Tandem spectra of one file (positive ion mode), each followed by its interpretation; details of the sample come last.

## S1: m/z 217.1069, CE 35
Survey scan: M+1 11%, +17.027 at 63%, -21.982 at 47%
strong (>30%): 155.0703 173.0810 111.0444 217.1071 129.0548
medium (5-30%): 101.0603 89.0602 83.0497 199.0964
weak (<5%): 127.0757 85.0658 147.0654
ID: [M+H]+ of C10H16O5; best candidate, uncertain: Lactone G (AA-DEG), O=C1CCCCC(=O)OCCOCCO1. Observed at 18.9 min.
Peak formulas, by exact mass: m/z 83.0497 C5H7O+ (loss of C5H10O4) | m/z 89.0602 C4H9O2+ (loss of C6H8O3) | m/z 101.0603 C5H9O2+ (loss of C5H8O3) | m/z 111.0444 C6H7O2+ (loss of C4H10O3) | m/z 127.0757 C7H11O2+ (loss of C3H6O3) | m/z 129.0548 C6H9O3+ (loss of C4H8O2) | m/z 155.0703 C8H11O3+ (loss of C2H6O2) | m/z 173.0810 C8H13O4+ (loss of C2H4O) | m/z 199.0964 C10H15O4+ (loss of H2O) | m/z 217.1071 C10H17O5+ (precursor)
Chance of each structure for C10H16O5 [M+H]+: Lactone G (AA-DEG), O=C1CCCCC(=O)OCCOCCO1 (0.62) | something else (0.38)

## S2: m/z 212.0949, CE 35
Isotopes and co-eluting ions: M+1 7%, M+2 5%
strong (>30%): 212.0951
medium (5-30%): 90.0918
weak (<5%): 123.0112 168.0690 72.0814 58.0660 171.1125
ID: Composition C7H18NO4S+; not identified further. Observed at 18.9 min.
Peak formulas, by exact mass: m/z 58.0660 C3H8N+ (loss of C4H10O4S) | m/z 72.0814 C4H10N+ (loss of C3H8O4S) | m/z 90.0918 C4H12NO+ (loss of C3H6O3S) | m/z 123.0112 C3H7O3S+ (loss of C4H11NO) | m/z 168.0690 C5H14NO3S+ (loss of C2H4O) | m/z 212.0951 C7H18NO4S+ (precursor)
Chance of each structure for C7H17NO4S [M+H]+: C[N+](C)(CCO)CCCS(=O)(=O)[O-] (0.30) | something else (0.70)

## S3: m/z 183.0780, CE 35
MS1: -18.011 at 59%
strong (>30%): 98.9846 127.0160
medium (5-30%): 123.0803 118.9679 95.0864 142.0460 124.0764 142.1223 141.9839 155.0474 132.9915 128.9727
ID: [M+H]+ of C6H15O4P; a weak lead is Triethyl phosphate, CCOP(=O)(OCC)OCC or something close to it. Observed at 18.9 min.
Peak formulas, by exact mass: m/z 98.9846 H4O4P+ (loss of C6H12) | m/z 127.0160 C2H8O4P+ (loss of C4H8) | m/z 155.0474 C4H12O4P+ (loss of C2H4)
Chance of each structure for C6H15O4P [M+H]+: Triethyl phosphate, CCOP(=O)(OCC)OCC (0.37) | something else (0.63)

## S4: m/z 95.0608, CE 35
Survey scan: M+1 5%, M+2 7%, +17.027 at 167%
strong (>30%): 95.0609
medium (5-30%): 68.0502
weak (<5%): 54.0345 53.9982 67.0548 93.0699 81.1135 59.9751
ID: Likely formula C5H6N2 ([M+H]+, ion C5H7N2+). Observed at 19.0 min.
Peak formulas, by exact mass: m/z 54.0345 C3H4N+ (loss of C2H3N) | m/z 68.0502 C4H6N+ (loss of HCN) | m/z 95.0609 C5H7N2+ (precursor)
Chance of each structure for C5H6N2 [M+H]+: Glutaronitrile, N#CCCCC#N (0.15) | 2-methylpyrazine, Cc1cnccn1 (0.07) | something else (0.78)

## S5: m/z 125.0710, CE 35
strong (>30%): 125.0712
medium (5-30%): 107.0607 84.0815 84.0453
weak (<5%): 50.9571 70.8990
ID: Likely formula C6H8N2O ([M+H]+, ion C6H9N2O+). The spectrum may be mixed. Observed at 19.0 min.
Peak formulas, by exact mass: m/z 84.0453 C4H6NO+ (loss of C2H3N) | m/z 107.0607 C6H7N2+ (loss of H2O) | m/z 125.0712 C6H9N2O+ (precursor)
Chance of each structure for C6H8N2O [M+H]+: 1H-1,4-diazepin-6-ylmethanol, OCC1=CNC=CN=C1 (0.28) | 4-aminopyridine-3-methanol, Nc1ccncc1CO (0.09) | something else (0.63)

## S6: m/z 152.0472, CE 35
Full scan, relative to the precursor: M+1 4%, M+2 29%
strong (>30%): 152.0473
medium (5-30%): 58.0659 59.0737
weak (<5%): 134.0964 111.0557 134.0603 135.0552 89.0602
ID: [M+K]+ of C6H11NO; best candidate, uncertain: Caprolactam, OC1=NCCCCC1. This ion alone may not settle the call. Observed at 19.0 min.
Peak formulas, by exact mass: m/z 58.0659 C3H8N+ (loss of C3H3KO) | m/z 152.0473 C6H11KNO+ (precursor)

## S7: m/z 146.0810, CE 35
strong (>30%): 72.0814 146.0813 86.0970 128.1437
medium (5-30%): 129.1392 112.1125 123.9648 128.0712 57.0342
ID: Likely formula C6H11NO3 ([M+H]+, ion C6H12NO3+). The spectrum may be mixed. Observed at 19.0 min.
Peak formulas, by exact mass: m/z 57.0342 C3H5O+ (loss of C3H7NO2) | m/z 72.0814 C4H10N+ (loss of C2H2O3) | m/z 128.0712 C6H10NO2+ (loss of H2O) | m/z 146.0813 C6H12NO3+ (precursor)

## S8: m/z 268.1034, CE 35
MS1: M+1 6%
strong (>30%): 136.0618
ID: Composition C10H14N5O4+; not identified further. This scan alone may not settle the call. Observed at 19.1 min.
Chance of each structure for C10H13N5O4 [M+H]+: Adenosine, Nc1ncnc2c1ncn2C1OC(CO)C(O)C1O (0.25) | 2-(hydroxymethyl)-5-(2-imino-1H-purin-9-yl)oxolane-3,4-diol, N=c1nc2c(c[nH]1)ncn2C1OC(CO)C(O)C1O (0.03) | something else (0.72)

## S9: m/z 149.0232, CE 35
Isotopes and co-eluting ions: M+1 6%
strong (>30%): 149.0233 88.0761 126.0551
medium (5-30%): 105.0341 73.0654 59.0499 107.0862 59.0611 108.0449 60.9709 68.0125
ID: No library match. No formula scored well. Mass differences fit CO2 to 105.0341. Small ions: 68.0125 C3H2NO+. Observed at 19.3 min.

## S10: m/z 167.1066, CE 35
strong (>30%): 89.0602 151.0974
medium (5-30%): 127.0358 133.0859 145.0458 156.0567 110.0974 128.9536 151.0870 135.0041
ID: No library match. No formula scored well. Mass differences fit C6H6 to 89.0602. Small ions: 110.0974 C7H12N+, 89.0602 C4H9O2+. Often a marker: 89.0602 (polyethylene glycol unit); isomers are possible. The spectrum may be mixed. Observed at 19.5 min.

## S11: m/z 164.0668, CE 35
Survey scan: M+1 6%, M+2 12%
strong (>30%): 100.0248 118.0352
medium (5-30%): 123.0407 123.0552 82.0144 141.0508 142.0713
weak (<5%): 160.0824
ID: Probably not a sample metabolite as such: magnesium adduct ion, MgC6H10N3O+. Observed at 19.5 min.

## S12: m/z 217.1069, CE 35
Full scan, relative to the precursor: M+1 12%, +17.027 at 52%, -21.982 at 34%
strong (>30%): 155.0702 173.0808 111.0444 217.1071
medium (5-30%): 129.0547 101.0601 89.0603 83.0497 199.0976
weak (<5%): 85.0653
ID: [M+H]+ of C10H16O5; best candidate, uncertain: Lactone G (AA-DEG), O=C1CCCCC(=O)OCCOCCO1. Observed at 19.6 min.
Peak formulas, by exact mass: m/z 83.0497 C5H7O+ (loss of C5H10O4) | m/z 89.0603 C4H9O2+ (loss of C6H8O3) | m/z 101.0601 C5H9O2+ (loss of C5H8O3) | m/z 111.0444 C6H7O2+ (loss of C4H10O3) | m/z 129.0547 C6H9O3+ (loss of C4H8O2) | m/z 155.0702 C8H11O3+ (loss of C2H6O2) | m/z 173.0808 C8H13O4+ (loss of C2H4O) | m/z 199.0976 C10H15O4+ (loss of H2O) | m/z 217.1071 C10H17O5+ (precursor)
Chance of each structure for C10H16O5 [M+H]+: Lactone G (AA-DEG), O=C1CCCCC(=O)OCCOCCO1 (0.62) | something else (0.38)

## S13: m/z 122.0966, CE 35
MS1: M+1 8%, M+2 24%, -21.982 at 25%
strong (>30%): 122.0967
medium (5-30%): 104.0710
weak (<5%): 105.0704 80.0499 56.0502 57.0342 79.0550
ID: Composition C8H12N+; not identified further. Observed at 19.6 min.

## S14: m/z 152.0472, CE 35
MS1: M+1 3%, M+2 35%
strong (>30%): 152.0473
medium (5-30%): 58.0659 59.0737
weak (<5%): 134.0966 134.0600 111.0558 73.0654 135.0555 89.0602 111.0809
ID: Best ion formula, uncertain: C6H11KNO+. This ion alone may not settle the call. Observed at 19.7 min.
Peak formulas, by exact mass: m/z 58.0659 C3H8N+ (loss of C3H3KO) | m/z 73.0654 C4H9O+ (loss of C2H2KN) | m/z 152.0473 C6H11KNO+ (precursor)

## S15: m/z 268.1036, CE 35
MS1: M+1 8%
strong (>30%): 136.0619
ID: Composition C10H14N5O4+; not identified further. This scan alone may not settle the call. Observed at 19.8 min.
Chance of each structure for C10H13N5O4 [M+H]+: Adenosine, Nc1ncnc2c1ncn2C1OC(CO)C(O)C1O (0.22) | 2-(6-aminopurin-9-yl)-5-methoxyoxolane-3,4-diol, COC1OC(n2cnc3c(N)ncnc32)C(O)C1O (0.03) | 2-(hydroxymethyl)-5-(2-imino-1H-purin-9-yl)oxolane-3,4-diol, N=c1nc2c(c[nH]1)ncn2C1OC(CO)C(O)C1O (0.03) | something else (0.72)

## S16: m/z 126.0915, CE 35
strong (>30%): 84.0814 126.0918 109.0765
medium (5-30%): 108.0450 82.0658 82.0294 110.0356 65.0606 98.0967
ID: Best ion formula, uncertain: C7H12NO+. The spectrum may be mixed. Observed at 20.0 min.
Peak formulas, by exact mass: m/z 82.0294 C4H4NO+ (loss of C3H8) | m/z 82.0658 C5H8N+ (loss of C2H4O) | m/z 84.0814 C5H10N+ (loss of C2H2O) | m/z 98.0967 C6H12N+ (loss of CO) | m/z 126.0918 C7H12NO+ (precursor)

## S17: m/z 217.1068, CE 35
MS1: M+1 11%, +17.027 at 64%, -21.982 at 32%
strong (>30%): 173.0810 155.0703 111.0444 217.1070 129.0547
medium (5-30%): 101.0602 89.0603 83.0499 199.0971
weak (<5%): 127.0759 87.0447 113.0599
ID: [M+H]+ of C10H16O5; best candidate, uncertain: Lactone G (AA-DEG), O=C1CCCCC(=O)OCCOCCO1. Observed at 20.3 min.
Peak formulas, by exact mass: m/z 83.0499 C5H7O+ (loss of C5H10O4) | m/z 89.0603 C4H9O2+ (loss of C6H8O3) | m/z 101.0602 C5H9O2+ (loss of C5H8O3) | m/z 111.0444 C6H7O2+ (loss of C4H10O3) | m/z 127.0759 C7H11O2+ (loss of C3H6O3) | m/z 129.0547 C6H9O3+ (loss of C4H8O2) | m/z 155.0703 C8H11O3+ (loss of C2H6O2) | m/z 173.0810 C8H13O4+ (loss of C2H4O) | m/z 199.0971 C10H15O4+ (loss of H2O) | m/z 217.1070 C10H17O5+ (precursor)
Chance of each structure for C10H16O5 [M+H]+: Lactone G (AA-DEG), O=C1CCCCC(=O)OCCOCCO1 (0.62) | something else (0.38)

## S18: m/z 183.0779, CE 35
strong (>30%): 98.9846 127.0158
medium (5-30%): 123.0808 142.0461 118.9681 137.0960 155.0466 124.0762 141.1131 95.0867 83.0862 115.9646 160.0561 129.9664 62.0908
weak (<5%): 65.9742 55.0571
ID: [M+H]+ of C6H15O4P; a weak lead is Triethyl phosphate, CCOP(=O)(OCC)OCC or something close to it. The spectrum may be mixed. Observed at 20.3 min.
Peak formulas, by exact mass: m/z 83.0862 C6H11+ (loss of H5O4P) | m/z 98.9846 H4O4P+ (loss of C6H12) | m/z 127.0158 C2H8O4P+ (loss of C4H8) | m/z 155.0466 C4H12O4P+ (loss of C2H4)
Chance of each structure for C6H15O4P [M+H]+: Triethyl phosphate, CCOP(=O)(OCC)OCC (0.36) | something else (0.64)

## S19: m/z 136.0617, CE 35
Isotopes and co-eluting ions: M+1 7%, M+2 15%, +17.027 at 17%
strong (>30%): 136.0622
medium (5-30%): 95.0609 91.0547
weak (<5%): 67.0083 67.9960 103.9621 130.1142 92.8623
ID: Best ion formula, uncertain: C5H6N5+. Observed at 20.4 min.

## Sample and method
Sample: blank or medium control
